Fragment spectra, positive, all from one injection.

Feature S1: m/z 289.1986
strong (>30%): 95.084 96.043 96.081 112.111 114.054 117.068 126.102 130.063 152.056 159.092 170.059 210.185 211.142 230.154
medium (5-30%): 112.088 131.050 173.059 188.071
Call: Low-mass fragments fit 112.111 C7H14N+. Eluted at 5.5 min.

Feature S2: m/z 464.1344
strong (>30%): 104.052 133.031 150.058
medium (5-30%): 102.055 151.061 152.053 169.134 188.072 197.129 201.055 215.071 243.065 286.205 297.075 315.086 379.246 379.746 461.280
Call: Tentative composition C20H27KNO9+. This ion alone may not settle the call. Some main peaks are unassigned, so the spectrum may be mixed. Eluted at 5.1 min.

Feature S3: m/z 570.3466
strong (>30%): 136.076 [C8H10NO+] 183.148 [C10H19N2O+] 197.130 [C15H17+] 211.143 [C11H19N2O2+] 229.156 [C16H21O+] 305.165 [C20H21N2O+] 310.213 379.245 380.250 570.347 [C27H48N5O8+ (precursor)]
medium (5-30%): 155.082 [C7H11N2O2+] 169.136 219.066 242.149 [C11H20N3O3+] 243.131 295.161 379.743 457.269 [C26H37N2O5+]
Call: C27H48N5O8+; most likely C27H47N5O8 as [M+H]+. No structure assigned. This scan alone may not settle the call. Eluted at 5.1 min.

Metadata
Organism: Photorhabdus or Xenorhabdus
Acquired on: impact
Preparation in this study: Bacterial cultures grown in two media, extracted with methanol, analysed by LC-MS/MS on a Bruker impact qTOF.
Method: Bruker impact qTOF LC-MS/MS
Material: bacterial culture extract
Extract: methanol
Data set: PhotoXeno Thai screen
MassIVE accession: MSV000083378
